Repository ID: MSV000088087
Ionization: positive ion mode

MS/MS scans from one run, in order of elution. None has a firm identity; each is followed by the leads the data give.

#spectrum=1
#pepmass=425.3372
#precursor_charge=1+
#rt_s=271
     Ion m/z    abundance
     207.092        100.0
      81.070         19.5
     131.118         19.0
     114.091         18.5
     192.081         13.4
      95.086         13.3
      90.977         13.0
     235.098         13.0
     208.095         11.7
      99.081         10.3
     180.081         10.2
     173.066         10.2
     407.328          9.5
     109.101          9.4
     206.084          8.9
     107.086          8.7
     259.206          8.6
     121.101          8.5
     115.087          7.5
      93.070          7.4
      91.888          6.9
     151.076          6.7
Tentative composition C24H45N2O4+. Another ion of the same compound would help confirm this.

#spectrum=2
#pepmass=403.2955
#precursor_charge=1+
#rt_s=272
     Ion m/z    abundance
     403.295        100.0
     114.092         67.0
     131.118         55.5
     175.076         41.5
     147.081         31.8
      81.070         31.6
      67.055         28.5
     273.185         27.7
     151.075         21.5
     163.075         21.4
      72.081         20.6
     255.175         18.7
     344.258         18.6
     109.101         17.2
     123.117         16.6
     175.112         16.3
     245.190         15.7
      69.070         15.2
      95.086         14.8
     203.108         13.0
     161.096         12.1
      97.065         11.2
Tentative composition C24H39N2O3+. Estimated probability 0.52.
Peak formulas, by exact mass: 403.295 C24H39N2O3+ (precursor); 344.258 C22H34NO2+ loss of C2H5NO; 273.185 C18H25O2+; 255.175 C18H23O+; 245.190 C17H25O+; 203.108 C13H15O2+; 175.112 C12H15O+; 175.076 C11H11O2+; 163.075 C10H11O2+; 161.096 C11H13O+; 151.075 C9H11O2+; 147.081 C10H11O+; 131.118 C6H15N2O+; 123.117 C9H15+; 114.092 C6H12NO+; 109.101 C8H13+; 97.065 C6H9O+; 95.086 C7H11+; 81.070 C6H9+; 72.081 C4H10N+; 69.070 C5H9+; 67.055 C5H7+

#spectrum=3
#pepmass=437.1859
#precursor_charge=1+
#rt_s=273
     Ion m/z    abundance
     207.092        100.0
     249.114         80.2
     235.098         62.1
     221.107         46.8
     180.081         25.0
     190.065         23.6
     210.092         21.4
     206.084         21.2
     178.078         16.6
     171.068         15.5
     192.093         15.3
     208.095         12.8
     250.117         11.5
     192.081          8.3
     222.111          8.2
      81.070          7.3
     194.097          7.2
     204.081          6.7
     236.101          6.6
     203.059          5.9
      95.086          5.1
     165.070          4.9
Likely formula C23H25ClN6O ([M+H]+, ion C23H26ClN6O+). Estimated probability 0.83.
Peak formulas, by exact mass: 249.114 C15H13N4+; 235.098 C14H11N4+; 221.107 C15H13N2+; 210.092 C14H12NO+; 207.092 C14H11N2+; 206.084 C14H10N2+•; 204.081 C15H10N+; 194.097 C14H12N+; 192.093 C15H12+•; 192.081 C14H10N+; 190.065 C14H8N+; 180.081 C13H10N+; 178.078 C14H10+•; 171.068 C8H12ClN2+; 165.070 C13H9+; 95.086 C7H11+; 81.070 C6H9+
Possible structures for C23H25ClN6O [M+H]+ (probability): CCCCc1nc(Cl)c(CO)n1Cc1ccc(-c2ccccc2-c2nnn(C)n2)cc1, p=0.20; CCCCc1nc(Cl)c(COC)n1Cc1ccc(-c2ccccc2-c2nn[nH]n2)cc1, p=0.15; something else, p=0.65

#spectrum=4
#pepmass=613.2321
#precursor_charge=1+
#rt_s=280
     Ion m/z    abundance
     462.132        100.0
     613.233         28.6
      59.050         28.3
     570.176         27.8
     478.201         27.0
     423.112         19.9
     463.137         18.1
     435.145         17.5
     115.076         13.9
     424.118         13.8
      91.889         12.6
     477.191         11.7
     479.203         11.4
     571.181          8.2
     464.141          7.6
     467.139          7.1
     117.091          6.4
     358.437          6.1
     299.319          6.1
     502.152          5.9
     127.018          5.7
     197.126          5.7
Likely formula C33H35FN2O7 ([M+Na]+, ion C33H35FN2NaO7+). Another ion of the same compound would help confirm this. Estimated probability 0.90.
Peak formulas, by exact mass: 613.233 C33H35FN2NaO7+ (precursor); 477.191 C28H29O7+; 467.139 C26H21FN2NaO4+; 435.145 C25H23O7+; 423.112 C24H17FN2NaO3+; 197.126 C8H18N2NaO2+; 117.091 C6H13O2+; 115.076 C6H11O2+; 59.050 C3H7O+

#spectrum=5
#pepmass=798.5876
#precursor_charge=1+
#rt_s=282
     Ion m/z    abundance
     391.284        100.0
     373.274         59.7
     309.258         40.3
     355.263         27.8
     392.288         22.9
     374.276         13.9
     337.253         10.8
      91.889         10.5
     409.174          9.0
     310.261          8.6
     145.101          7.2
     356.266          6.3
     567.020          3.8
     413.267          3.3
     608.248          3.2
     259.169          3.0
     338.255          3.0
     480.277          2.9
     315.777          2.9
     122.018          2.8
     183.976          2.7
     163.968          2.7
Tentatively 12-Ketolithocholic acid, CC(CCC(=O)O)C1CCC2C3CCC4CC(O)CCC4(C)C3CC(=O)C12C (C24H38O4, [2M+NH4]+). Likely class: Steroids and steroid derivatives. Another ion of the same compound would help confirm this. Estimated probability 0.51.
Peak formulas, by exact mass: 391.284 C24H39O4+; 373.274 C24H37O3+; 355.263 C24H35O2+; 337.253 C24H33O+; 309.258 C23H33+; 145.101 C11H13+

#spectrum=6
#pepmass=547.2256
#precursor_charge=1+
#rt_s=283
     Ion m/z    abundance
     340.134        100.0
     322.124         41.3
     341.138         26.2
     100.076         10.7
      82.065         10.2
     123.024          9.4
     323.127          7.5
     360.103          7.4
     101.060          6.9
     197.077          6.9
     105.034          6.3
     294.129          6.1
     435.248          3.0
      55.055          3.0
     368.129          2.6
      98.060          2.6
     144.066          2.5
Small ions: 101.060 C5H9O2+, 100.076 C5H10NO+, 82.065 C5H8N+. Formula: undetermined. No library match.

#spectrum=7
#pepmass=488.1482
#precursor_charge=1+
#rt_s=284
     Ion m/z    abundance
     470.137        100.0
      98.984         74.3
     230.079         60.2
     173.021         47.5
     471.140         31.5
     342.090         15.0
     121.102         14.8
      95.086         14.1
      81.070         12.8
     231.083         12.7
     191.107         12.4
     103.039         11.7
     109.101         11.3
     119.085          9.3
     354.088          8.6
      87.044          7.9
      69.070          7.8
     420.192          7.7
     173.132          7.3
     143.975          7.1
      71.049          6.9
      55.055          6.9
Mass differences fit H2O to 470.137, C6H10O4 to 342.090. Small ions: 173.132 C13H17+, 121.102 C9H13+, 119.085 C9H11+, 109.101 C8H13+, 103.039 C4H7O3+, 95.086 C7H11+, 87.044 C4H7O2+, 81.070 C6H9+, 71.049 C4H7O+, 69.070 C5H9+, 55.055 C4H7+. Formula candidates: C19H32NNaO8PS+, score 0.22. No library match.

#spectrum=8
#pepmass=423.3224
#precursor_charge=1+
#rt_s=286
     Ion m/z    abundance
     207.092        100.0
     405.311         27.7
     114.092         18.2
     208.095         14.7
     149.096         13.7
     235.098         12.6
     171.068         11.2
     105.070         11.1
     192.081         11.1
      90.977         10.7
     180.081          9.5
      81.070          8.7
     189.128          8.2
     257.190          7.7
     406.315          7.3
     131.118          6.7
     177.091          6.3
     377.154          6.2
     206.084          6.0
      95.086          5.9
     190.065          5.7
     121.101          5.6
Tentative composition C24H43N2O4+.

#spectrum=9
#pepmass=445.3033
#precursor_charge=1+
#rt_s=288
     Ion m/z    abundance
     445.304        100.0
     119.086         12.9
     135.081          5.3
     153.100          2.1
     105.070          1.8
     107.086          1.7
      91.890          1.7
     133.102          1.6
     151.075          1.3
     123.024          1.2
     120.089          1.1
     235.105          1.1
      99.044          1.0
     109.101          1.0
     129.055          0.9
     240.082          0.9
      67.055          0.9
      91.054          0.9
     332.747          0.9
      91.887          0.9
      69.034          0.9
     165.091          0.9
Tentative composition C24H42N2NaO4+. Another ion of the same compound would help confirm this. Estimated probability 0.70.
Peak formulas, by exact mass: 445.304 C24H42N2NaO4+ (precursor); 235.105 C10H16N2NaO3+; 165.091 C10H13O2+; 153.100 C6H14N2NaO+; 151.075 C9H11O2+; 135.081 C9H11O+; 133.102 C10H13+; 129.055 C6H9O3+; 119.086 C9H11+; 109.101 C8H13+; 107.086 C8H11+; 105.070 C8H9+; 99.044 C5H7O2+; 91.054 C7H7+; 69.034 C4H5O+; 67.055 C5H7+

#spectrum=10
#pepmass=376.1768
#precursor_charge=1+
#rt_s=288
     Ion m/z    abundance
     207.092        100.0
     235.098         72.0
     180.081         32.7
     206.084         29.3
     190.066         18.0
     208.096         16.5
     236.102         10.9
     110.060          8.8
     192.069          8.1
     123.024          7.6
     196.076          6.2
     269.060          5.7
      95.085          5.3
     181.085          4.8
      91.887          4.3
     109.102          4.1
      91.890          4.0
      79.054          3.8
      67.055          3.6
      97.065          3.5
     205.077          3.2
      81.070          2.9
Tentative composition C21H22N5O2+. Estimated probability 0.66.
Peak formulas, by exact mass: 235.098 C14H11N4+; 207.092 C14H11N2+; 206.084 C14H10N2+•; 196.076 C13H10NO+; 190.066 C14H8N+; 180.081 C13H10N+; 110.060 C6H8NO+; 109.102 C8H13+; 95.085 C7H11+

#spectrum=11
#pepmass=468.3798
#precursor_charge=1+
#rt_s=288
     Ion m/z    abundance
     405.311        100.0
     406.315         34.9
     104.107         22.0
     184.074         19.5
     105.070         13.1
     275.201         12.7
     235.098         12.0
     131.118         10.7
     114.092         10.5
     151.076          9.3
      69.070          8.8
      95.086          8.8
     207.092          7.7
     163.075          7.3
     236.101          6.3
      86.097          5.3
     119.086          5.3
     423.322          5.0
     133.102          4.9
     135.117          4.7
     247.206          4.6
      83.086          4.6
Small ions: 151.076 C9H11O2+, 131.118 C6H15N2O+, 119.086 C9H11+, 114.092 C6H12NO+, 105.070 C8H9+, 104.107 C5H14NO+, 95.086 C7H11+, 86.097 C5H12N+, 69.070 C5H9+. Often a marker: 104.107 (choline); isomers are possible. Formula: undetermined. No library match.

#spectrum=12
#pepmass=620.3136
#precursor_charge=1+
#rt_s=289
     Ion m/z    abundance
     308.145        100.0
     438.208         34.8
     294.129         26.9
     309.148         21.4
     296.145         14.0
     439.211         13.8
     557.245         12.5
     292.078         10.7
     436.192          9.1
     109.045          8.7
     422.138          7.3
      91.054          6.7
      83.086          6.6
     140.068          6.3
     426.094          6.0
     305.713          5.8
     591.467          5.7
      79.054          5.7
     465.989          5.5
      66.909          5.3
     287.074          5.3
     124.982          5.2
Likely formula C35H39FN2O6 ([M+NH4]+, ion C35H43FN3O6+). Estimated probability 0.79.
Peak formulas, by exact mass: 557.245 C33H34FN2O5+ loss of C2H9NO; 436.192 C26H27FNO4+; 308.145 C20H19FNO+; 292.078 C18H11FNO2+; 109.045 C7H6F+; 91.054 C7H7+; 83.086 C6H11+; 79.054 C6H7+

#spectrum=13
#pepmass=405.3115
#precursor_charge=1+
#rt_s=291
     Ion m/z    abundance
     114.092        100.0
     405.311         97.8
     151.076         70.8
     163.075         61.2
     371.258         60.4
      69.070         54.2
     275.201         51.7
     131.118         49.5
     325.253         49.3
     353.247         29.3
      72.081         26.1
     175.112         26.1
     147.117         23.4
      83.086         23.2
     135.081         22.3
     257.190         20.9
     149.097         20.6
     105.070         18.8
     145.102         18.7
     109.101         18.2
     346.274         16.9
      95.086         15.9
Tentative composition C24H41N2O3+. Another ion of the same compound would help confirm this. Estimated probability 0.69.
Peak formulas, by exact mass: 405.311 C24H41N2O3+ (precursor); 346.274 C22H36NO2+ loss of C2H5NO; 325.253 C23H33O+ loss of CH8N2O2; 275.201 C18H27O2+; 257.190 C18H25O+; 175.112 C12H15O+; 163.075 C10H11O2+; 151.076 C9H11O2+; 149.097 C10H13O+; 147.117 C11H15+; 145.102 C11H13+; 135.081 C9H11O+; 131.118 C6H15N2O+; 114.092 C6H12NO+; 109.101 C8H13+; 105.070 C8H9+; 95.086 C7H11+; 83.086 C6H11+; 72.081 C4H10N+; 69.070 C5H9+

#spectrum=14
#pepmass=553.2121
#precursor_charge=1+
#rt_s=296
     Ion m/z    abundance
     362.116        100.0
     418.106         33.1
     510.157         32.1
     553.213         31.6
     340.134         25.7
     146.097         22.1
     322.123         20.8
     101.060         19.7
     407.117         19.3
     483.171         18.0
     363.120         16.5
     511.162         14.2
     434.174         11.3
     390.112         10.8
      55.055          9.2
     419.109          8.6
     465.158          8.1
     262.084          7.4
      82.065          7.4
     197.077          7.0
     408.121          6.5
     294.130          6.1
Small ions: 146.097 C10H12N+, 101.060 C5H9O2+, 82.065 C5H8N+, 55.055 C4H7+. Formula: undetermined. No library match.

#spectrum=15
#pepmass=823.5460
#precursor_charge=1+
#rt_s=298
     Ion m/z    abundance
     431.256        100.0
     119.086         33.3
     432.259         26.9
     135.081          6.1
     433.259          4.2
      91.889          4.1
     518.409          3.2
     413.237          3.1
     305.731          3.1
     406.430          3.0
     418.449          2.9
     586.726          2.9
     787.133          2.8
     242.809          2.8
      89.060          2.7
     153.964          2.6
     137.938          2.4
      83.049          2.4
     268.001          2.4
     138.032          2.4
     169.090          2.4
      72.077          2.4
Small ions: 135.081 C9H11O+, 119.086 C9H11+. Formula: undetermined. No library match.

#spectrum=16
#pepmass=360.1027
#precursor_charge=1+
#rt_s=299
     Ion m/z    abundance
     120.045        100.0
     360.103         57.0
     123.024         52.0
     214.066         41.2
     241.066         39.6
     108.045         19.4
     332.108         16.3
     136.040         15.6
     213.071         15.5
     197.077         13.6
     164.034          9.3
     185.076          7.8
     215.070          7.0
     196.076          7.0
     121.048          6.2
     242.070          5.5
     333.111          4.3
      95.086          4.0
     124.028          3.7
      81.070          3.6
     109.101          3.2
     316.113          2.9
Mass differences fit CO to 332.108. Small ions: 108.045 C6H6NO+. Formula: undetermined. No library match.

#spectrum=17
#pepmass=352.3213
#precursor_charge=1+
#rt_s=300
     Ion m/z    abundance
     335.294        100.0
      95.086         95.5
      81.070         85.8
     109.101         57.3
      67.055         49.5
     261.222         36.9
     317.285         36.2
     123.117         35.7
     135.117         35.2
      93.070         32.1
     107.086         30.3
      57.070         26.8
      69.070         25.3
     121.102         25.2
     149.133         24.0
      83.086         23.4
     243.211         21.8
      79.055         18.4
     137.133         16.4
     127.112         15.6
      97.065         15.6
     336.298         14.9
Likely formula C22H38O2 ([M+NH4]+, ion C22H42NO2+). Estimated probability 0.89.
Peak formulas, by exact mass: 335.294 C22H39O2+ loss of NH3; 317.285 C22H37O+ loss of H2O + NH3; 149.133 C11H17+; 137.133 C10H17+; 135.117 C10H15+; 127.112 C8H15O+; 123.117 C9H15+; 121.102 C9H13+; 109.101 C8H13+; 107.086 C8H11+; 97.065 C6H9O+; 95.086 C7H11+; 93.070 C7H9+; 83.086 C6H11+; 81.070 C6H9+; 79.055 C6H7+; 69.070 C5H9+; 67.055 C5H7+; 57.070 C4H9+

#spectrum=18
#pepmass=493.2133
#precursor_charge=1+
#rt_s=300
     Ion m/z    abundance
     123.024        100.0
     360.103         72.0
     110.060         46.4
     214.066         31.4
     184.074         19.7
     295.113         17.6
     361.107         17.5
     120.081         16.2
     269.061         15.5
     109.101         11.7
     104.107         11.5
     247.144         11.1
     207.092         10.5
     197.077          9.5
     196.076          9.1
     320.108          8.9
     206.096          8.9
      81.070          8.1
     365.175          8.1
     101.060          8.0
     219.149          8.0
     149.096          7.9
Small ions: 149.096 C10H13O+, 120.081 C8H10N+, 110.060 C6H8NO+, 109.101 C8H13+, 104.107 C5H14NO+, 101.060 C5H9O2+, 81.070 C6H9+. Often a marker: 120.081 (phenylalanine immonium); isomers are possible. Formula: undetermined. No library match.

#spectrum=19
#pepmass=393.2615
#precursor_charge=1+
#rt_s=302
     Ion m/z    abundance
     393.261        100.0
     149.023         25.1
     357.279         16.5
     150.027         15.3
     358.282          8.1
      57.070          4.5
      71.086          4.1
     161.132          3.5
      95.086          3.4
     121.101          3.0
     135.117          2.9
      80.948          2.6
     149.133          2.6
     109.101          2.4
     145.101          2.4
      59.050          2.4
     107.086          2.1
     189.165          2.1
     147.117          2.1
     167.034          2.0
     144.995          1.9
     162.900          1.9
Composition C21H38NaO5+; not identified further. Another ion of the same compound would help confirm this.

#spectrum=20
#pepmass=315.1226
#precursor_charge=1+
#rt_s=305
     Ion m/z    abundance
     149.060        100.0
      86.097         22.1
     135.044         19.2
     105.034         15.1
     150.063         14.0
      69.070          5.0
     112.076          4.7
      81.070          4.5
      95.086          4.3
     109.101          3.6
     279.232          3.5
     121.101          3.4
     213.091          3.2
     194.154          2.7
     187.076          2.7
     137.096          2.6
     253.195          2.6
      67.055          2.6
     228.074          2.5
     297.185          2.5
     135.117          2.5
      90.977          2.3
Small ions: 86.097 C5H12N+, 69.070 C5H9+. Often a marker: 86.097 (leucine or isoleucine immonium); isomers are possible. Formula: undetermined. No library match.

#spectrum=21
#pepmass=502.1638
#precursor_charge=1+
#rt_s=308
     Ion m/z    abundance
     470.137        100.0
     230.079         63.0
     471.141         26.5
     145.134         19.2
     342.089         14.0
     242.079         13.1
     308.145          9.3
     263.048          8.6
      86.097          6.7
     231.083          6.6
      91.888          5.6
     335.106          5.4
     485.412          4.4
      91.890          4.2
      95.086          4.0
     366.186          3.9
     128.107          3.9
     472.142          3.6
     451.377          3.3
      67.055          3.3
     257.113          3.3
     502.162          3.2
Mass differences fit CH4O to 470.137. Small ions: 145.134 C7H17N2O+, 86.097 C5H12N+. Formula: undetermined. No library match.

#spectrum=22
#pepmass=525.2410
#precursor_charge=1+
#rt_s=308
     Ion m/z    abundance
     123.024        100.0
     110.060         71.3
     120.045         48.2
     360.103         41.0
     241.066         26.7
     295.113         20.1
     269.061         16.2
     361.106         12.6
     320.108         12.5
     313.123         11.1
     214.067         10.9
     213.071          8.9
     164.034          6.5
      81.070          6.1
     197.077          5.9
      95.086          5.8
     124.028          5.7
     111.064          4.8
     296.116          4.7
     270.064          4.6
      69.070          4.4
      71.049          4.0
Small ions: 164.034 C8H6NO3+, 110.060 C6H8NO+, 95.086 C7H11+, 81.070 C6H9+. Formula: undetermined. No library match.
